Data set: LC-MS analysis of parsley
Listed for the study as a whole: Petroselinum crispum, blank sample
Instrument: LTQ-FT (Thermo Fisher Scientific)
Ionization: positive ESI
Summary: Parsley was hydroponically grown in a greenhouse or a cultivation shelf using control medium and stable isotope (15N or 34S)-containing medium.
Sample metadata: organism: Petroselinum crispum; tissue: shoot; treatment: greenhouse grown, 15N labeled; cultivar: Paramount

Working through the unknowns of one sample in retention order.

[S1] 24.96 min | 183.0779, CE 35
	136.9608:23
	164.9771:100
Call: Tentative composition C6H16O4P+. Much of the strong signal is not assigned to this ion. The spectrum may be mixed.

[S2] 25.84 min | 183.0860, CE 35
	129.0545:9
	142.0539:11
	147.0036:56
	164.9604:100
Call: Tentative composition C6H15O6+. A better scan would help confirm this. Much of the strong signal is not assigned to this ion. The spectrum may be mixed.

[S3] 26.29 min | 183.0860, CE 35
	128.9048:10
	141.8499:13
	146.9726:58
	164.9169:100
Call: Tentative composition C6H15O6+. A better scan would help confirm this. Much of the strong signal is not assigned to this ion.

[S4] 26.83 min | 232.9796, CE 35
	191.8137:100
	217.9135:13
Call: Likely inorganic or metal-containing ion. A better scan would help confirm this.

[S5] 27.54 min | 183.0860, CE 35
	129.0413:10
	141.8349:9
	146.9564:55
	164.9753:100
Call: Tentative composition C6H15O6+. A better scan would help confirm this. Much of the strong signal is not assigned to this ion.

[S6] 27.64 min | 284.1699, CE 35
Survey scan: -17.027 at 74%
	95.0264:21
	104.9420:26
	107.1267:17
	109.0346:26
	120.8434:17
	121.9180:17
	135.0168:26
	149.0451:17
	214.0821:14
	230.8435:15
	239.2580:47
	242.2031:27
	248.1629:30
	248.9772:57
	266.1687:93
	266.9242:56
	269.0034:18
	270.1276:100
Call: Tentative composition C11H26NO7+. The call may need more than this one scan. Much of the strong signal is not assigned to this ion.

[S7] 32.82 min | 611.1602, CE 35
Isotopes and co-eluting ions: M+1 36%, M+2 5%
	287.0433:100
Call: Tentative composition C27H31O16+. A better scan would help confirm this. Much of the strong signal is not assigned to this ion.

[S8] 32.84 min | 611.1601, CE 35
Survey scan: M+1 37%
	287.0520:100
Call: Tentative composition C27H31O16+. A better scan would help confirm this.

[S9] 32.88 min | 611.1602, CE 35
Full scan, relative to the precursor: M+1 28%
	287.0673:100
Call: Tentative composition C27H31O16+. A better scan would help confirm this. Much of the strong signal is not assigned to this ion.

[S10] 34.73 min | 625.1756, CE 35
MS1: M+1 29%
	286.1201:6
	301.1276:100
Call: Tentative composition C28H33O16+.
Peaks: 301.1276 = C14H21O7+

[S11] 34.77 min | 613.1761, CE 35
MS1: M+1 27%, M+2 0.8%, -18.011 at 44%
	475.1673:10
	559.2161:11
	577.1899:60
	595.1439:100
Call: Tentative composition C27H33O16+. Another ion of the same compound would help confirm this. Much of the strong signal is not assigned to this ion.

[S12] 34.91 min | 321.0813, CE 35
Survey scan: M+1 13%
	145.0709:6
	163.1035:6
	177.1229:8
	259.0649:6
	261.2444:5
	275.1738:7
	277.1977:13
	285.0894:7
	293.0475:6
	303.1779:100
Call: Tentative composition C12H17O10+. Another ion of the same compound would help confirm this. Much of the strong signal is not assigned to this ion.

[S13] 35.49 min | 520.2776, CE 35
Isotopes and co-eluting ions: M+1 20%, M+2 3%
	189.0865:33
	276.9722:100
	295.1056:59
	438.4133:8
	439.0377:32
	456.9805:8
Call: Ranked ion formulas (unconfirmed): C23H43N3O8P+ (score 0.33, explains 67%). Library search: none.

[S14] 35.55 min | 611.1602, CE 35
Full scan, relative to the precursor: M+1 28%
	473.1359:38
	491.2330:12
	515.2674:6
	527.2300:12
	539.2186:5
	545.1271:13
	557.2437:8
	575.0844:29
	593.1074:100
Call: Ion formula C27H31O16+; adduct and structure open. Much of the strong signal is not assigned to this ion.

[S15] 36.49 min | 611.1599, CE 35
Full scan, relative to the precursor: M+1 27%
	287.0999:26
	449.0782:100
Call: Ion formula C27H31O16+; adduct and structure open. A better scan would help confirm this. Much of the strong signal is not assigned to this ion.
